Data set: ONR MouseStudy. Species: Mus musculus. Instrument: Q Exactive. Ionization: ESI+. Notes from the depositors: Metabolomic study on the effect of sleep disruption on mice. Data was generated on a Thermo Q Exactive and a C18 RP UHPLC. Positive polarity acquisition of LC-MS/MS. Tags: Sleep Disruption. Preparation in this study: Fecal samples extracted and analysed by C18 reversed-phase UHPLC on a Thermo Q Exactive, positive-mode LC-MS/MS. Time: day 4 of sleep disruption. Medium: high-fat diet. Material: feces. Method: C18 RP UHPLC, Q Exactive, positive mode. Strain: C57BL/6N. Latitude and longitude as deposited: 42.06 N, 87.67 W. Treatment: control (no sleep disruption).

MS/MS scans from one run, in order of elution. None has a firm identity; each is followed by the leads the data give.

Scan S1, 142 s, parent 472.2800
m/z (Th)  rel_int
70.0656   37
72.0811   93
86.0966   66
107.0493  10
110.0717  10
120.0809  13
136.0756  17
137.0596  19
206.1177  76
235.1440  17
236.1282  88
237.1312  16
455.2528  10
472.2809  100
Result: Ion C26H38N3O5+, likely [M+H]+ of C26H37N3O5; structure open. Likely class: Phenols. A better scan would help confirm this.
Structure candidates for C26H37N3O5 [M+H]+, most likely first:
  COc1cc(CCC(=O)NCCCN(CCCCN)C(=O)CCc2ccc(O)cc2)ccc1O (in silico) (11%)
  COc1cc(CCC(=O)N(CCCCN)CCCNC(=O)CCc2ccc(O)cc2)ccc1O (in silico) (4%)
  something else (85%)
Fragment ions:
  70.0656: C4H8N+
  72.0811: C4H10N+
  86.0966: C5H12N+
  107.0493: C7H7O+
  110.0717: C5H8N3+
  120.0809: C8H10N+
  136.0756: C8H10NO+
  137.0596: C8H9O2+
  206.1177: C12H16NO2+
  235.1440: C13H19N2O2+
  236.1282: C13H18NO3+
  455.2528: C26H35N2O5+ (NH3 lost)
  472.2809: C26H38N3O5+ precursor

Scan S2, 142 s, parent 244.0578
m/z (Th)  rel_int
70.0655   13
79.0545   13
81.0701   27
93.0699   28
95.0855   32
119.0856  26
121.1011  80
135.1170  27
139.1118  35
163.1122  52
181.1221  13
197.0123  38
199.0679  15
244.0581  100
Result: Ion formula C11H11NNaO4+; adduct and structure open. This ion alone may not settle the call. Much of the strong signal is not assigned to this ion.

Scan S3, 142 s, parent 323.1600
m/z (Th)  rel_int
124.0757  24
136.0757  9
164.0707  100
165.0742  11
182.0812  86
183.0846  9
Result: Best ion formula, uncertain: C16H23N2O5+.
Fragment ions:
  124.0757: C7H10NO+
  136.0757: C8H10NO+
  164.0707: C9H10NO2+
  182.0812: C9H12NO3+

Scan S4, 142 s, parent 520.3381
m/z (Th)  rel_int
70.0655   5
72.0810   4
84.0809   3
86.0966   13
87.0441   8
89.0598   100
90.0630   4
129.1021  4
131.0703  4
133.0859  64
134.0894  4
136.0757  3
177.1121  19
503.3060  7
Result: Tentative formulas, best first: C28H46N3O6+, score 0.19. Small ions: 89.0598 C4H9O2+, 87.0441 C4H7O2+, 86.0966 C5H12N+, 70.0655 C4H8N+. Commonly read as 89.0598 (polyethylene glycol unit), though other structures fit.

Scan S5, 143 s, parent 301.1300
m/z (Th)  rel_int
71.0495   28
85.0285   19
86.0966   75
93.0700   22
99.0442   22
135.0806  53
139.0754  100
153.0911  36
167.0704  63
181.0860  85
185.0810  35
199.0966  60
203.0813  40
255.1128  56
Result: Tentative formulas, best first: C15H17N4O3+, score 0.38. Small ions: 93.0700 C7H9+, 86.0966 C5H12N+, 85.0285 C4H5O2+. Commonly read as 86.0966 (leucine or isoleucine immonium), though other structures fit.

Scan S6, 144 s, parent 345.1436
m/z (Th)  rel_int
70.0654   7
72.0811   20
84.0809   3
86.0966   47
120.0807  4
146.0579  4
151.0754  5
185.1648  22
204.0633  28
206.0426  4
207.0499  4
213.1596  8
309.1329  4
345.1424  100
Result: Small ions: 120.0807 C8H10N+, 86.0966 C5H12N+, 84.0809 C5H10N+, 72.0811 C4H10N+, 70.0654 C4H8N+. Commonly read as 86.0966 (leucine or isoleucine immonium), though other structures fit.

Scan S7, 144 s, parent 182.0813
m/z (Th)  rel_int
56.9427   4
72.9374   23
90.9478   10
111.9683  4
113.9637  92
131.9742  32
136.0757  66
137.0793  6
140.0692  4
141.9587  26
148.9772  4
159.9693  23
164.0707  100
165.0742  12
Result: Best ion formula, uncertain: C9H12NO3+. Much of the strong signal is not assigned to this ion.

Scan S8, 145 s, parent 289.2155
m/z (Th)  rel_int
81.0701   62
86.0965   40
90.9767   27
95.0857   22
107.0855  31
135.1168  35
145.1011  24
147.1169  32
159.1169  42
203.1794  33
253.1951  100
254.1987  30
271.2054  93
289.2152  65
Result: Precursor loses H2O to 271.2054, 2 H2O to 253.1951. Small ions: 159.1169 C12H15+, 147.1169 C11H15+, 145.1011 C11H13+, 135.1168 C10H15+, 107.0855 C8H11+, 95.0857 C7H11+, 86.0965 C5H12N+, 81.0701 C6H9+. Commonly read as 86.0965 (leucine or isoleucine immonium), though other structures fit.

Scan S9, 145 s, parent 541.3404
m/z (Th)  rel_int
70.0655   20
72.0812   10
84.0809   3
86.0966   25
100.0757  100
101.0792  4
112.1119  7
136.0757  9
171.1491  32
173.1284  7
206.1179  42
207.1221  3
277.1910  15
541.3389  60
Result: Best ion formula, uncertain: C30H45N4O5+.
Structure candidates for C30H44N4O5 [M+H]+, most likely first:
  CC(=O)NCCCNCCCCN(CCCNC(=O)CCc1ccc(O)cc1)C(=O)CCc1ccc(O)cc1 (in silico) (11%)
  something else (89%)
Fragment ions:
  70.0655: C4H8N+
  72.0812: C4H10N+
  86.0966: C5H12N+
  100.0757: C5H10NO+
  112.1119: C7H14N+
  136.0757: C8H10NO+
  171.1491: C9H19N2O+
  173.1284: C8H17N2O2+
  206.1179: C12H16NO2+
  277.1910: C16H25N2O2+
  541.3389: C30H45N4O5+ precursor

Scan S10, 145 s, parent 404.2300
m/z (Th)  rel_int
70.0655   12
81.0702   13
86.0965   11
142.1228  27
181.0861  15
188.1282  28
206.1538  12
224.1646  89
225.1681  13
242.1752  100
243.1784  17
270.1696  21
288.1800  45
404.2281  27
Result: Ion C19H34NO8+, likely [M+H]+ of C19H33NO8; structure open.
Fragment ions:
  70.0655: C4H8N+
  81.0702: C6H9+
  86.0965: C5H12N+
  142.1228: C8H16NO+
  181.0861: C10H13O3+
  188.1282: C9H18NO3+
  206.1538: C13H20NO+
  224.1646: C13H22NO2+
  242.1752: C13H24NO3+
  270.1696: C14H24NO4+
  288.1800: C14H26NO5+
  404.2281: C19H34NO8+ precursor

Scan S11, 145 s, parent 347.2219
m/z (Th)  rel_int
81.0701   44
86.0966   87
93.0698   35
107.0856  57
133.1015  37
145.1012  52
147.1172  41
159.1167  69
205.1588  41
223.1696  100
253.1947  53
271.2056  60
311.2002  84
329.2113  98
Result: Precursor loses H2O to 329.2113, 2 H2O to 311.2002. Small ions: 159.1167 C12H15+, 147.1172 C11H15+, 145.1012 C11H13+, 133.1015 C10H13+, 107.0856 C8H11+, 93.0698 C7H9+, 86.0966 C5H12N+, 81.0701 C6H9+. Commonly read as 86.0966 (leucine or isoleucine immonium), though other structures fit.

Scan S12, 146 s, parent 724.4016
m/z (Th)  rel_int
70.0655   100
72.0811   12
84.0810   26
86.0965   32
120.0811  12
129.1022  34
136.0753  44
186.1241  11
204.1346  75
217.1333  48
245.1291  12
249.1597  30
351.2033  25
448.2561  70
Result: Small ions: 120.0811 C8H10N+, 86.0965 C5H12N+, 84.0810 C5H10N+, 72.0811 C4H10N+, 70.0655 C4H8N+. Commonly read as 86.0965 (leucine or isoleucine immonium), 84.0810 (lysine or pipecolate immonium), 70.0655 (proline immonium), though other structures fit.

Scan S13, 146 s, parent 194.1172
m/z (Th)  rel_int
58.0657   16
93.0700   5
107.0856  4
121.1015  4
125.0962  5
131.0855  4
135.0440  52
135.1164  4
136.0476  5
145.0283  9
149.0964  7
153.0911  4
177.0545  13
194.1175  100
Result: Best ion formula, uncertain: C11H16NO2+.
Structure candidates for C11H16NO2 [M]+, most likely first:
  (4-carboxyphenyl)methyl-trimethylazanium, C[N+](C)(C)Cc1ccc(C(=O)O)cc1 (16%)
  something else (84%)
Fragment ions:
  58.0657: C3H8N+
  93.0700: C7H9+
  107.0856: C8H11+ (C3H5NO2 lost)
  121.1015: C9H13+ (C2H3NO2 lost)
  125.0962: C8H13O+ (C3H3NO lost)
  131.0855: C10H11+ (CH5NO2 lost)
  135.0440: C8H7O2+ (C3H9N lost)
  135.1164: C10H15+ (CHNO2 lost)
  149.0964: C10H13O+ (CH3NO lost)
  153.0911: C9H13O2+ (C2H3N lost)
  194.1175: C11H16NO2+ precursor

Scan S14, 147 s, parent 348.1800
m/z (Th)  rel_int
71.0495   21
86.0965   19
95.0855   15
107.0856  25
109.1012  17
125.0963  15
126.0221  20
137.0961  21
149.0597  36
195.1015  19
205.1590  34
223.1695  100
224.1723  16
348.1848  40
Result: Best ion formula, uncertain: C19H26NO5+. The call may need more than this one scan.
Fragment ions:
  71.0495: C4H7O+
  86.0965: C5H12N+
  95.0855: C7H11+
  107.0856: C8H11+
  109.1012: C8H13+
  125.0963: C8H13O+
  137.0961: C9H13O+
  149.0597: C9H9O2+
  195.1015: C11H15O3+
  205.1590: C14H21O+
  223.1695: C14H23O2+
  348.1848: C19H26NO5+ precursor

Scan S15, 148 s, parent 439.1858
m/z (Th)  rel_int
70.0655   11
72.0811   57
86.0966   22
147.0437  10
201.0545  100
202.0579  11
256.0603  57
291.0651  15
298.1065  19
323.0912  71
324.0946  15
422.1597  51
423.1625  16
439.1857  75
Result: Ion C24H27N2O6+, likely [M+H]+ of C24H26N2O6; structure open.
Fragment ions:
  70.0655: C4H8N+
  72.0811: C4H10N+
  86.0966: C5H12N+
  147.0437: C9H7O2+
  201.0545: C12H9O3+
  256.0603: C14H10NO4+
  291.0651: C18H11O4+
  298.1065: C17H16NO4+
  323.0912: C19H15O5+
  422.1597: C24H24NO6+ (NH3 lost)
  439.1857: C24H27N2O6+ precursor

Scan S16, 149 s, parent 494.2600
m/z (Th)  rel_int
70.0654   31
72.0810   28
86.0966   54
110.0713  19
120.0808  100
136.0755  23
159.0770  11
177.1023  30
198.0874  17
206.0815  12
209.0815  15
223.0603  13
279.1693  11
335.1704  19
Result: Best ion formula, uncertain: C23H36N5O7+.
Fragment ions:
  70.0654: C4H8N+
  72.0810: C4H10N+
  86.0966: C5H12N+
  110.0713: C5H8N3+
  120.0808: C8H10N+
  136.0755: C8H10NO+
  159.0770: C6H11N2O3+
  177.1023: C10H13N2O+
  198.0874: C8H12N3O3+
  206.0815: C11H12NO3+
  335.1704: C16H23N4O4+

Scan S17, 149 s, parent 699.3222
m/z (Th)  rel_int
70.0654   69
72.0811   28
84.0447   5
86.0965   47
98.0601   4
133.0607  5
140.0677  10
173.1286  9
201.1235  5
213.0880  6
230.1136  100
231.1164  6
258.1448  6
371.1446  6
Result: Small ions: 86.0965 C5H12N+, 72.0811 C4H10N+, 70.0654 C4H8N+. Commonly read as 86.0965 (leucine or isoleucine immonium), 70.0654 (proline immonium), though other structures fit.

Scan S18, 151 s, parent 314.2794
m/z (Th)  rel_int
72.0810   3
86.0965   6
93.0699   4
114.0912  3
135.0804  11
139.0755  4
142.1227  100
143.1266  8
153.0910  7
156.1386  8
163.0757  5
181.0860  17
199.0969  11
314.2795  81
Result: Tentative formulas, best first: C17H36N3O2+, score 0.72. The first would be C17H35N3O2 as [M+H]+. Assuming C17H36N3O2+: fragments: 163.0757 C10H11O2+, 156.1386 C9H18NO+, 153.0910 C9H13O2+, 142.1227 C8H16NO+, 139.0755 C8H11O2+, 135.0804 C9H11O+, 86.0965 C5H12N+.

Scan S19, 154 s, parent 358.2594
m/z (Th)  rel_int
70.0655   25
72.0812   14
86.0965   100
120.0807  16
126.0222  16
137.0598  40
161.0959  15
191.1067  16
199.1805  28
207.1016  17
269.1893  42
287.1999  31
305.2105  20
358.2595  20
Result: Tentative formulas, best first: C19H36NO5+, score 0.42. Small ions: 120.0807 C8H10N+, 86.0965 C5H12N+, 72.0812 C4H10N+, 70.0655 C4H8N+. Commonly read as 120.0807 (phenylalanine immonium), 86.0965 (leucine or isoleucine immonium), 70.0655 (proline immonium), though other structures fit.

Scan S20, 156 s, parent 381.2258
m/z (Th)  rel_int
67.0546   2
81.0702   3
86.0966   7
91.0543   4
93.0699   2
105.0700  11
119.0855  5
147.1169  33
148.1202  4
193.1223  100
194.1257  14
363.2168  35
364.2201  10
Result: Best ion formula, uncertain: C21H33O6+. This ion alone may not settle the call.
Fragment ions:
  91.0543: C7H7+
  105.0700: C8H9+
  119.0855: C9H11+
  147.1169: C11H15+
  193.1223: C12H17O2+
  363.2168: C21H31O5+ (H2O lost)

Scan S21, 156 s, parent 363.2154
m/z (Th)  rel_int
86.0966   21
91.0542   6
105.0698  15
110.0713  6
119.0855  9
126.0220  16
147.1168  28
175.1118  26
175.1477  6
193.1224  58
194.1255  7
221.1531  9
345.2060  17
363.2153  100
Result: Precursor loses H2O to 345.2060. Small ions: 147.1168 C11H15+, 119.0855 C9H11+, 105.0698 C8H9+, 91.0542 C7H7+, 86.0966 C5H12N+. Commonly read as 86.0966 (leucine or isoleucine immonium), though other structures fit.

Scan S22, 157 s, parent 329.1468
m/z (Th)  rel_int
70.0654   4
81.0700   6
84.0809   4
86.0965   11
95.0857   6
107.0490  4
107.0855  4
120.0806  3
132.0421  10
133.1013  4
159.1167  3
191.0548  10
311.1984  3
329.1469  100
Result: Small ions: 159.1167 C12H15+, 133.1013 C10H13+, 120.0806 C8H10N+, 107.0855 C8H11+, 95.0857 C7H11+, 86.0965 C5H12N+, 84.0809 C5H10N+, 81.0700 C6H9+, 70.0654 C4H8N+. Commonly read as 120.0806 (phenylalanine immonium), 86.0965 (leucine or isoleucine immonium), 84.0809 (lysine or pipecolate immonium), though other structures fit.

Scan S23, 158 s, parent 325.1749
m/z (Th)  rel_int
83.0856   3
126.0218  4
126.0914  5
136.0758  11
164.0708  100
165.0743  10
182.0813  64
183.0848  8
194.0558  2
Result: Best ion formula, uncertain: C16H25N2O5+. This ion alone may not settle the call.
Fragment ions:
  126.0914: C7H12NO+
  136.0758: C8H10NO+
  164.0708: C9H10NO2+
  182.0813: C9H12NO3+

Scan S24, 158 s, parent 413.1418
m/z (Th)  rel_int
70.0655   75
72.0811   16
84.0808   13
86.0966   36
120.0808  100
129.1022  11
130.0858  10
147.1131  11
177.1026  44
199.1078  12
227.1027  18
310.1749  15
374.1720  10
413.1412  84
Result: Small ions: 120.0808 C8H10N+, 86.0966 C5H12N+, 84.0808 C5H10N+, 72.0811 C4H10N+, 70.0655 C4H8N+. Commonly read as 120.0808 (phenylalanine immonium), 86.0966 (leucine or isoleucine immonium), 70.0655 (proline immonium), though other structures fit.

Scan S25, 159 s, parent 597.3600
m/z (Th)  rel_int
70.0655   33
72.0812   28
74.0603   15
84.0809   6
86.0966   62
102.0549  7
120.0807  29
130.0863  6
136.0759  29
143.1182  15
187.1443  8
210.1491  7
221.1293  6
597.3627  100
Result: Best ion formula, uncertain: C28H49N6O8+. This ion alone may not settle the call.
Fragment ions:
  70.0655: C4H8N+
  72.0812: C4H10N+
  74.0603: C3H8NO+
  84.0809: C5H10N+
  86.0966: C5H12N+
  102.0549: C4H8NO2+
  120.0807: C8H10N+
  130.0863: C6H12NO2+
  136.0759: C8H10NO+
  143.1182: C7H15N2O+
  187.1443: C9H19N2O2+
  210.1491: C12H20NO2+
  221.1293: C12H17N2O2+
  597.3627: C28H49N6O8+ precursor

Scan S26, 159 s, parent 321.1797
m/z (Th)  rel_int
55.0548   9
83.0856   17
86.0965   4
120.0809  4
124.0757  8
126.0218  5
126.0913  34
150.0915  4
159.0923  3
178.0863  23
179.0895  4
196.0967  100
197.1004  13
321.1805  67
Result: Best ion formula, uncertain: C17H25N2O4+. The call may need more than this one scan.
Fragment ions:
  55.0548: C4H7+
  83.0856: C6H11+
  124.0757: C7H10NO+
  126.0913: C7H12NO+
  150.0915: C9H12NO+
  178.0863: C10H12NO2+
  196.0967: C10H14NO3+
  321.1805: C17H25N2O4+ precursor

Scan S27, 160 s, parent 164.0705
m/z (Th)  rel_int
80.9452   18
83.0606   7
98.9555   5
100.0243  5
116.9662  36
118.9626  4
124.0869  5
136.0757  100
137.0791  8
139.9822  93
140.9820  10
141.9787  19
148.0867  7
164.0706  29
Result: Best ion formula, uncertain: C9H10NO2+. The call may need more than this one scan. Much of the strong signal is not assigned to this ion.

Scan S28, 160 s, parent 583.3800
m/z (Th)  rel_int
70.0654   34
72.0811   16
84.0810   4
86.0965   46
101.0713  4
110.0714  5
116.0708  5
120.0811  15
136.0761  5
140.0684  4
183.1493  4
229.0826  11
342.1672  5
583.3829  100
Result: Best ion formula, uncertain: C28H51N6O7+. The call may need more than this one scan.
Fragment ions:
  70.0654: C4H8N+
  72.0811: C4H10N+
  84.0810: C5H10N+
  86.0965: C5H12N+
  101.0713: C4H9N2O+
  110.0714: C5H8N3+
  116.0708: C5H10NO2+
  120.0811: C8H10N+
  136.0761: C8H10NO+
  183.1493: C10H19N2O+
  342.1672: C15H24N3O6+
  583.3829: C28H51N6O7+ precursor

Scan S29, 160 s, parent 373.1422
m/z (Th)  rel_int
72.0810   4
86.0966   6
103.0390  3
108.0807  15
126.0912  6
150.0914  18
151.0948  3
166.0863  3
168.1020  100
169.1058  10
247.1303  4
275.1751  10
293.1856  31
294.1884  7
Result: Tentative formulas, best first: C16H25N2O6S+, score 0.17. Precursor loses SO3 to 293.1856. Small ions: 108.0807 C7H10N+, 86.0966 C5H12N+.
